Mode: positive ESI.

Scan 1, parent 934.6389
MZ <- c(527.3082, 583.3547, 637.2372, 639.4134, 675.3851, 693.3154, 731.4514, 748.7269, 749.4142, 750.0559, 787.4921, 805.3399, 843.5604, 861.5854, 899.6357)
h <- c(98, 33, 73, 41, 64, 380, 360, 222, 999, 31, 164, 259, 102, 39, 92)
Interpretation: Tentative composition C56H88NO10+. This scan alone may not settle the call. tR 781 s.

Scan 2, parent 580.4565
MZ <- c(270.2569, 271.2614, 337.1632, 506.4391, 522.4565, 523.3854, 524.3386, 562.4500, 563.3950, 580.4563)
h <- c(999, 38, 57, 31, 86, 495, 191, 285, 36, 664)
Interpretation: Tentative composition C34H62NO6+. This scan alone may not settle the call. tR 703 s.

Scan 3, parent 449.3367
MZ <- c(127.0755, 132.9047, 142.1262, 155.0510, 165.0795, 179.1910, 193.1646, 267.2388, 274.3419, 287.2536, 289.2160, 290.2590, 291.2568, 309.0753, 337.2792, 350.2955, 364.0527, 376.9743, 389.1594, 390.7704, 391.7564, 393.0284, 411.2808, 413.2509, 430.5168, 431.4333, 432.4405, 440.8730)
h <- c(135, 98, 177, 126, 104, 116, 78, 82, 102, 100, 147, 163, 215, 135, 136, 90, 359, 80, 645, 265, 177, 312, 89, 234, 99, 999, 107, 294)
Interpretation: Tentative composition C26H45N2O4+. This scan alone may not settle the call. Some main peaks are unassigned, so the spectrum may be mixed. tR 677 s.

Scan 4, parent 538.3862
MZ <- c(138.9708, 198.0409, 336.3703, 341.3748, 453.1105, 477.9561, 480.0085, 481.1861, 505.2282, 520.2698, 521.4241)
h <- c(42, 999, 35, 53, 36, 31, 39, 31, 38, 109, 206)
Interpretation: Tentative composition C27H57NO7P+. This scan alone may not settle the call. tR 634 s.

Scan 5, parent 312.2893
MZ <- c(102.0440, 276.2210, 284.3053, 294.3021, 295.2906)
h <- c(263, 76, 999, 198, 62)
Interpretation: Composition C19H38NO2+; not identified further. This scan alone may not settle the call. Some main peaks are unassigned, so the spectrum may be mixed. tR 682 s.

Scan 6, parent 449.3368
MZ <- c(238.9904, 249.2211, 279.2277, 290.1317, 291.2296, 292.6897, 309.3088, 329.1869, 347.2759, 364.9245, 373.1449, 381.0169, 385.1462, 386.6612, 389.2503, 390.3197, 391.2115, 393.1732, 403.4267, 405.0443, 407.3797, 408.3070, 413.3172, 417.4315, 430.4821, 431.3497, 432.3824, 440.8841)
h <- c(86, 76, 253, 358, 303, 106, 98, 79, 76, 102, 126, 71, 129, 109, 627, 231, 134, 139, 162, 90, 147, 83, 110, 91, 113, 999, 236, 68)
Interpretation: Tentative composition C26H45N2O4+. This scan alone may not settle the call. Some main peaks are unassigned, so the spectrum may be mixed. tR 648 s.

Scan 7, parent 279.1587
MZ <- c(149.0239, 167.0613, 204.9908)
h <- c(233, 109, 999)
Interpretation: Tentative composition C16H23O4+. Some main peaks are unassigned, so the spectrum may be mixed. tR 686 s.

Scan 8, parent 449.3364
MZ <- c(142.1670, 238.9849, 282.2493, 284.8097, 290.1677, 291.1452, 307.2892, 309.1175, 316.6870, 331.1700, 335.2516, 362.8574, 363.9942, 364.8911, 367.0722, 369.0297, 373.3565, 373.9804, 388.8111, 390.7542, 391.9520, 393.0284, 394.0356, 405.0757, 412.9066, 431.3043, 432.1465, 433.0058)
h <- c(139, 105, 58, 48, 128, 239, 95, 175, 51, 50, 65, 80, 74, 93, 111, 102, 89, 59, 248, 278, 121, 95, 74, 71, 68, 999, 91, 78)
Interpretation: Tentative composition C26H45N2O4+. tR 779 s.

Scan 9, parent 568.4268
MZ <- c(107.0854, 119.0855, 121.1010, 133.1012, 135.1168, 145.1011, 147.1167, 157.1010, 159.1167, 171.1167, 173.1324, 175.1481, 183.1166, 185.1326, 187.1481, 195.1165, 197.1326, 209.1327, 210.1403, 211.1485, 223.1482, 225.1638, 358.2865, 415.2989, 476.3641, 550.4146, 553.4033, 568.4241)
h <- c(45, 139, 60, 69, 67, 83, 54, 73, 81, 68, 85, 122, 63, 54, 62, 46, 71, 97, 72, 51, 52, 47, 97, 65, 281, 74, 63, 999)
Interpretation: Tentative formulas, best first: C36H59NO2P+ 0.24. Small ions: 173.1324 C13H17+, 159.1167 C12H15+, 157.1010 C12H13+, 145.1011 C11H13+, 119.0855 C9H11+. tR 665 s.

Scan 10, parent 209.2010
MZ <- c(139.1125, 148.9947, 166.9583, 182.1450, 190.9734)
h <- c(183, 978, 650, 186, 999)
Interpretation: Likely siloxane background ion. This scan alone may not settle the call. tR 731 s.

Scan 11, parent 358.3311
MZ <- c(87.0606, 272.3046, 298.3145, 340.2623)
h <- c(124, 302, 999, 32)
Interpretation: Tentative composition C21H44NO3+. This scan alone may not settle the call. Some main peaks are unassigned, so the spectrum may be mixed. tR 637 s.

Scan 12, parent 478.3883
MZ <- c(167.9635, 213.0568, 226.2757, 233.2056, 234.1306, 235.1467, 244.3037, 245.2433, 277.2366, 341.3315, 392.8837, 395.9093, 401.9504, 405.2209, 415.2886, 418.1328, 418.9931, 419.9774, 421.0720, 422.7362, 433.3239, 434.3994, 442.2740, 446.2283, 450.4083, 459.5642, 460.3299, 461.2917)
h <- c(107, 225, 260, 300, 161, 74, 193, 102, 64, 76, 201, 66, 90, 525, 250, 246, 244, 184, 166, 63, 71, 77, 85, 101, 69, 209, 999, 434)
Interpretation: Tentative composition C29H52NO4+. This scan alone may not settle the call. Some main peaks are unassigned, so the spectrum may be mixed. tR 695 s.

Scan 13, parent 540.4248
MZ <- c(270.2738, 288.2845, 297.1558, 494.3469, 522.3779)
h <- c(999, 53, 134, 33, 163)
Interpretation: Composition C31H58NO6+; not identified further. This scan alone may not settle the call. tR 748 s.

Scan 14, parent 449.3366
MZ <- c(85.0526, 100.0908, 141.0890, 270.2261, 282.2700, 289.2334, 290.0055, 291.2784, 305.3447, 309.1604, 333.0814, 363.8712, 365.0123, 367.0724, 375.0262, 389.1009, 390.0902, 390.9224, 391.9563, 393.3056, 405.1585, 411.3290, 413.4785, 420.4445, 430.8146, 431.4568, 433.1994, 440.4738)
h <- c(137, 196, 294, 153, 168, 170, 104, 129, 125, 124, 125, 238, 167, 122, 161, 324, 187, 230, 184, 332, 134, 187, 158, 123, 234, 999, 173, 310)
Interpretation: Tentative composition C26H45N2O4+. This scan alone may not settle the call. Some main peaks are unassigned, so the spectrum may be mixed. tR 749 s.

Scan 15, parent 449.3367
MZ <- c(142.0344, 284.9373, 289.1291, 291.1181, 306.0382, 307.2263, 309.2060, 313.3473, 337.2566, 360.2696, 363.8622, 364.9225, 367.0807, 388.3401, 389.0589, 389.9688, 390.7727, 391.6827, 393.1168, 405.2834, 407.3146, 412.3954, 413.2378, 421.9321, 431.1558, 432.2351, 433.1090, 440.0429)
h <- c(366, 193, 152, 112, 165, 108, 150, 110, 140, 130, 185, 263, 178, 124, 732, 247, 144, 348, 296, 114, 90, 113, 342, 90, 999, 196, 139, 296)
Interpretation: Tentative composition C26H45N2O4+. This scan alone may not settle the call. Some main peaks are unassigned, so the spectrum may be mixed. tR 699 s.

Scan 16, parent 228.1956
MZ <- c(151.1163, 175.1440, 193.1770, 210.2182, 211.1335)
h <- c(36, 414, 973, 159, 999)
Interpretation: Tentative composition C13H26NO2+. This scan alone may not settle the call. Some main peaks are unassigned, so the spectrum may be mixed. tR 613 s.

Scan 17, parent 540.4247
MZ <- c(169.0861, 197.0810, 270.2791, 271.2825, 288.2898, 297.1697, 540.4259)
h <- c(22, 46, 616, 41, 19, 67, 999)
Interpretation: Tentative composition C31H58NO6+. This scan alone may not settle the call. tR 775 s.

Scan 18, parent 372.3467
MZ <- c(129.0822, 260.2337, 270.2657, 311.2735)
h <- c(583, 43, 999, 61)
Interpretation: Composition C22H46NO3+; not identified further. This scan alone may not settle the call. Some main peaks are unassigned, so the spectrum may be mixed. tR 690 s.

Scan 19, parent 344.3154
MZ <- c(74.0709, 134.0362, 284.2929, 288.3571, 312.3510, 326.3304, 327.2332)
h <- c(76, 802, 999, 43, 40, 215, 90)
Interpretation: Tentative composition C20H42NO3+. tR 655 s.

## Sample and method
Sample origin: Homo sapiens
Sample: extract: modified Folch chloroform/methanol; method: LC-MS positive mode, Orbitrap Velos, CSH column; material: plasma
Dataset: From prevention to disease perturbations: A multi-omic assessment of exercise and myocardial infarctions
